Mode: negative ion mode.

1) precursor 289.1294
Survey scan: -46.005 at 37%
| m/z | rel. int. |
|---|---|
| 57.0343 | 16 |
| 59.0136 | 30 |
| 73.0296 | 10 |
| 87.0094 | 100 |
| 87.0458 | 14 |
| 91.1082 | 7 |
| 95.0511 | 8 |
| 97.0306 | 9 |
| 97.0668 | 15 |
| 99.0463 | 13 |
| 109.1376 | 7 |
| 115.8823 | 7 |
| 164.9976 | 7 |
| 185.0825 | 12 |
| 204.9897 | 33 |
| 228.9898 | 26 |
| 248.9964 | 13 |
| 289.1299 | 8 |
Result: Tentative composition C13H21O7-. Retention 22.3 min. CE 30.
Fragment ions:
  57.0343: C3H5O-
  59.0136: C2H3O2-
  73.0296: C3H5O2-
  87.0094: C3H3O3-
  87.0458: C4H7O2-
  95.0511: C6H7O-
  97.0668: C6H9O-
  185.0825: C9H13O4-
  289.1299: C13H21O7- precursor

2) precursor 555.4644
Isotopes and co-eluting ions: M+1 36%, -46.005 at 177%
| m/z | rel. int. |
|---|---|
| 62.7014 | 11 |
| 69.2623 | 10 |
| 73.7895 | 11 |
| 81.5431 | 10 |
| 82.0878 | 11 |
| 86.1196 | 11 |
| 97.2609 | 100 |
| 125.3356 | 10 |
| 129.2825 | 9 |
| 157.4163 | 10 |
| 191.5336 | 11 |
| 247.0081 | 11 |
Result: Tentative composition C33H63O6-. This ion alone may not settle the call. Some main peaks are unassigned, so the spectrum may be mixed. Retention 22.2 min. CE 30.

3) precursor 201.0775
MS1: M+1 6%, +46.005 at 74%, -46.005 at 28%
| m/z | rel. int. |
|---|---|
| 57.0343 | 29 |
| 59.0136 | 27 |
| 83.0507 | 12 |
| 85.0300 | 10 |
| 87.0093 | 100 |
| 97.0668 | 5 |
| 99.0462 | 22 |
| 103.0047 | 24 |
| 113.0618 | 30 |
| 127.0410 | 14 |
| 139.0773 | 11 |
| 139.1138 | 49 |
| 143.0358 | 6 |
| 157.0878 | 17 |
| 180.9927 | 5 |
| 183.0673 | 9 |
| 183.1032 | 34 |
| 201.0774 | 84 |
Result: Tentative composition C9H13O5-. Retention 22.5 min. CE 30.
Fragment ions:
  57.0343: C3H5O-
  59.0136: C2H3O2-
  83.0507: C5H7O-
  85.0300: C4H5O2-
  87.0093: C3H3O3-
  97.0668: C6H9O-
  99.0462: C5H7O2-
  103.0047: C3H3O4-
  113.0618: C6H9O2-
  127.0410: C6H7O3-
  139.0773: C8H11O2-
  143.0358: C6H7O4-
  157.0878: C8H13O3-
  183.0673: C9H11O4-
  201.0774: C9H13O5- precursor

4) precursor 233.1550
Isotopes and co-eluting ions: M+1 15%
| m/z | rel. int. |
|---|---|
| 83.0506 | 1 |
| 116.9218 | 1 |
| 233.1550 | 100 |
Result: Tentative composition C15H21O2-. This scan alone may not settle the call. Retention 22.3 min. CE 30.
Fragment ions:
  83.0506: C5H7O-
  233.1550: C15H21O2- precursor

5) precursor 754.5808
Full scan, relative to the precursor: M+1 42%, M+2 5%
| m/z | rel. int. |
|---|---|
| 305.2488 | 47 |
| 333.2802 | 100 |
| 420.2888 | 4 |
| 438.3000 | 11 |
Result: Tentatively the lipid PE O-38:3 (C43H82NO7P, [M-H]-). Retention 22.3 min. CE 30.
Fragment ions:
  305.2488: C20H33O2-
  333.2802: C22H37O2-
  438.3000: C21H45NO6P-

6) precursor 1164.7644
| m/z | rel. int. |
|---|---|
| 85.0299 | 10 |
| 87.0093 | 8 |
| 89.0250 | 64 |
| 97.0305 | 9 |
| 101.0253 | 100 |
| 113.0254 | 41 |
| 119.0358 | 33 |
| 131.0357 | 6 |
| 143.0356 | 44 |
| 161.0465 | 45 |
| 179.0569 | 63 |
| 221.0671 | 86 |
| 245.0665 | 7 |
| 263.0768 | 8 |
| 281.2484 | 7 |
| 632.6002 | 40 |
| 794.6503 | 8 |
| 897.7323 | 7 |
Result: C60H110NO20-; most likely C59H109NO18 as [M+HCOO]-. No structure assigned. Likely class: Sphingolipids. Retention 22.3 min. CE 30.
Ranked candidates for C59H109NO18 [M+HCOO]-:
  CCCCCCCCC=CCCCCCCCC(=O)NC(COC1OC(CO)C(OC2OC(CO)C(OC3OC(CO)C(O)C(O)C3O)C(O)C2O)C(O)C1O)C(O)C=CCCCCCCCCCCCCCCCCCC, p=10%
  CCCCCCCCCC=CCCCCCCCC(=O)NC(COC1OC(CO)C(OC2OC(CO)C(OC3OC(CO)C(O)C(O)C3O)C(O)C2O)C(O)C1O)C(O)C=CCCCCCCCCCCCCCCCCC, p=5%
  CCCCCCCCC=CCCCCCCCCCC(=O)NC(COC1OC(CO)C(OC2OC(CO)C(OC3OC(CO)C(O)C(O)C3O)C(O)C2O)C(O)C1O)C(O)C=CCCCCCCCCCCCCCCCC, p=4%
  CCCCCCCCCC=CCCCCCCCCCC(=O)NC(COC1OC(CO)C(OC2OC(CO)C(OC3OC(CO)C(O)C(O)C3O)C(O)C2O)C(O)C1O)C(O)C=CCCCCCCCCCCCCCCC, p=4%
  CCCCCC=CCCCCCCCC(=O)NC(COC1OC(CO)C(OC2OC(CO)C(OC3OC(CO)C(O)C(O)C3O)C(O)C2O)C(O)C1O)C(O)C=CCCCCCCCCCCCCCCCCCCCCC, p=4%
  none of these, p=73%
Fragment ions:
  85.0299: C4H5O2-
  87.0093: C3H3O3-
  89.0250: C3H5O3-
  97.0305: C5H5O2-
  101.0253: C4H5O3-
  113.0254: C5H5O3-
  119.0358: C4H7O4-
  131.0357: C5H7O4-
  143.0356: C6H7O4-
  161.0465: C6H9O5-
  179.0569: C6H11O6-
  221.0671: C8H13O7-
  245.0665: C10H13O7-
  263.0768: C10H15O8-
  281.2484: C18H33O2-
  794.6503: C47H88NO8-

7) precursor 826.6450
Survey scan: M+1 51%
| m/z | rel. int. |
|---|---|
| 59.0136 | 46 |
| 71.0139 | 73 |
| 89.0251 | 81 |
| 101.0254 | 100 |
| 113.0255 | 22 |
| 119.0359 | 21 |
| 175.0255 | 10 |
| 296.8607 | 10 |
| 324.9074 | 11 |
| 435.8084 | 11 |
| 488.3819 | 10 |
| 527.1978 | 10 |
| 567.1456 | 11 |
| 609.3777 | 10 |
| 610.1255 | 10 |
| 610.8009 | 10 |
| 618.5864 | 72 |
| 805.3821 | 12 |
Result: Low-mass fragments fit 89.0251 C3H5O3-, 71.0139 C3H3O2-, 59.0136 C2H3O2-. Often a marker: 89.0251 (lactate); isomers are possible. Retention 22.2 min. CE 30.

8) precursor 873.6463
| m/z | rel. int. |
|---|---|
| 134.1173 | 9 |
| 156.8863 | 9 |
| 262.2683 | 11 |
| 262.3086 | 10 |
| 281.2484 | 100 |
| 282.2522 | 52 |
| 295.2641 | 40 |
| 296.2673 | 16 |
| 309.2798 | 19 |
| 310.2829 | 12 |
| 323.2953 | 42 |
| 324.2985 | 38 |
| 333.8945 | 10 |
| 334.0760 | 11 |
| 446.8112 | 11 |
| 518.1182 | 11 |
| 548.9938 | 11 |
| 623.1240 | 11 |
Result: Tentative composition C48H91NO10P-. Retention 22.3 min. CE 30.

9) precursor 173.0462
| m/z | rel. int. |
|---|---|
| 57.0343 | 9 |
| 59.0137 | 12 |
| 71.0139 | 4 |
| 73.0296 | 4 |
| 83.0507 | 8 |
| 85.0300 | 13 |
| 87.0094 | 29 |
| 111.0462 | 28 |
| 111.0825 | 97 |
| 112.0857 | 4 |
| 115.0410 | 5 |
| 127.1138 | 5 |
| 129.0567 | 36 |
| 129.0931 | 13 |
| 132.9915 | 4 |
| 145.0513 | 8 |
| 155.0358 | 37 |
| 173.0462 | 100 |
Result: Ion formula C7H9O5-; adduct and structure open. The spectrum may be mixed. Retention 22.5 min. CE 30.
Fragment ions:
  57.0343: C3H5O-
  59.0137: C2H3O2-
  83.0507: C5H7O-
  85.0300: C4H5O2-
  87.0094: C3H3O3-
  111.0462: C6H7O2-
  115.0410: C5H7O3-
  129.0567: C6H9O3-
  145.0513: C6H9O4-
  155.0358: C7H7O4-
  173.0462: C7H9O5- precursor

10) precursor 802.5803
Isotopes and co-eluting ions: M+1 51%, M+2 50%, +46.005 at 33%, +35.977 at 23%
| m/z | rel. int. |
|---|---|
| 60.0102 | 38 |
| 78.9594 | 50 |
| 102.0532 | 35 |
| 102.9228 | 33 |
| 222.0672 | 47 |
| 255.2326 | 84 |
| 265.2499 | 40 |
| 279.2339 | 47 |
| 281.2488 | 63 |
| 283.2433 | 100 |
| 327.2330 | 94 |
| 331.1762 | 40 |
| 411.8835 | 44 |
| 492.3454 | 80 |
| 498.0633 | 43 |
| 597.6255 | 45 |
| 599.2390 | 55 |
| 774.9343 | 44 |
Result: C47H81NO7P-; most likely C47H82NO7P as [M-H]-. No structure assigned. Likely class: Glycerophospholipids. This scan alone may not settle the call. Retention 22.5 min. CE 30.
Fragment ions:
  78.9594: O3P-
  255.2326: C16H31O2-
  279.2339: C18H31O2-
  281.2488: C18H33O2-
  283.2433: C21H31-
  327.2330: C22H31O2-
  492.3454: C25H51NO6P-

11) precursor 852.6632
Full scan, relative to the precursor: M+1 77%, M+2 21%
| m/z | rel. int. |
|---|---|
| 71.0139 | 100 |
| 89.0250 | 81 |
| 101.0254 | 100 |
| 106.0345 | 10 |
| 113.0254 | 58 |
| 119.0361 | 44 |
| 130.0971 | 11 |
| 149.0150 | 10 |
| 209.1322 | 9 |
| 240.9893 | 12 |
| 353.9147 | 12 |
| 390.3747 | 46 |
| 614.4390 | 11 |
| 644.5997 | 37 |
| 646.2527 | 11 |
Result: Low-mass fragments fit 89.0250 C3H5O3-, 71.0139 C3H3O2-. Often a marker: 89.0250 (lactate); isomers are possible. Retention 22.2 min. CE 30.

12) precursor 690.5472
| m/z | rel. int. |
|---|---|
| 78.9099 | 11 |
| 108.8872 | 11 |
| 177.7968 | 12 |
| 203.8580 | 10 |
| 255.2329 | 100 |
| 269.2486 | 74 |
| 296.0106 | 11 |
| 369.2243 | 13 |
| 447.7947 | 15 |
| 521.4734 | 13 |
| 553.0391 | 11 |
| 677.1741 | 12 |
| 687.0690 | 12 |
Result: Candidate ion formulas, none certain: C45H72NO4-, score 0.47; C38H77NO7P-, score 0.09. Retention 22.2 min. CE 30.

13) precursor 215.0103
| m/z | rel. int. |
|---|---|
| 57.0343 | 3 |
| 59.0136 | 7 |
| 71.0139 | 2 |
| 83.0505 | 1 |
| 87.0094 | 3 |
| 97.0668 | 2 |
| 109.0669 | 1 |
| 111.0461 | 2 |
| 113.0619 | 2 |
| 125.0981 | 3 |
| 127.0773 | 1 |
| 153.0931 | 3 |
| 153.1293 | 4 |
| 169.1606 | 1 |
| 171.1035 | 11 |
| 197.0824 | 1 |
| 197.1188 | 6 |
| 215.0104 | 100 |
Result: Low-mass fragments fit 87.0094 C3H3O3-, 83.0505 C5H7O-, 71.0139 C3H3O2-, 59.0136 C2H3O2-, 57.0343 C3H5O-. The spectrum may be mixed. Retention 22.5 min. CE 30.

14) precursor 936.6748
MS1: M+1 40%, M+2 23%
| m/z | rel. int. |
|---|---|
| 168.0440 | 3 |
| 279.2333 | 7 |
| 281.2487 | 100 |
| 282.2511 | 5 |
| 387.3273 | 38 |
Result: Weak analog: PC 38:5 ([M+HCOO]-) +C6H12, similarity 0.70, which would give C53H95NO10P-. Retention 22.2 min. CE 30.

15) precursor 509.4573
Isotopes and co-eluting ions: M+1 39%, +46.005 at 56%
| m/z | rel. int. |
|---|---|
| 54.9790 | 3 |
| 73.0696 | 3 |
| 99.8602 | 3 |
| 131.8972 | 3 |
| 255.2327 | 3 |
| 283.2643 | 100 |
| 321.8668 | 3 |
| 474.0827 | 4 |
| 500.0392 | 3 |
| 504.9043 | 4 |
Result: C32H61O4-; most likely C32H62O4 as [M-H]-. No structure assigned. Likely class: Fatty Acyls. Retention 22.2 min. CE 30.
Ranked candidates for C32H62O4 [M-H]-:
  3-octadecanoyloxytetradecanoic acid, CCCCCCCCCCCCCCCCCC(=O)OC(CCCCCCCCCCC)CC(=O)O, p=17%
  9-octadecanoyloxytetradecanoic acid, CCCCCCCCCCCCCCCCCC(=O)OC(CCCCC)CCCCCCCC(=O)O, p=13%
  8-octadecanoyloxytetradecanoic acid, CCCCCCCCCCCCCCCCCC(=O)OC(CCCCCC)CCCCCCC(=O)O, p=11%
  7-octadecanoyloxytetradecanoic acid, CCCCCCCCCCCCCCCCCC(=O)OC(CCCCCCC)CCCCCC(=O)O, p=10%
  10-octadecanoyloxytetradecanoic acid, CCCCCCCCCCCCCCCCCC(=O)OC(CCCC)CCCCCCCCC(=O)O, p=5%
  none of these, p=44%
Fragment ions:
  283.2643: C18H35O2-

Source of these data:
Species: Homo sapiens
Acquired on: Thermo Q Exactive Orbitrap
Preparation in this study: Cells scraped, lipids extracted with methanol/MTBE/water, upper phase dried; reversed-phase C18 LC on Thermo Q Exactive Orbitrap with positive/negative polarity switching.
Material: pancreatic cancer cells
Strain: MiaPaCa-2
Extract: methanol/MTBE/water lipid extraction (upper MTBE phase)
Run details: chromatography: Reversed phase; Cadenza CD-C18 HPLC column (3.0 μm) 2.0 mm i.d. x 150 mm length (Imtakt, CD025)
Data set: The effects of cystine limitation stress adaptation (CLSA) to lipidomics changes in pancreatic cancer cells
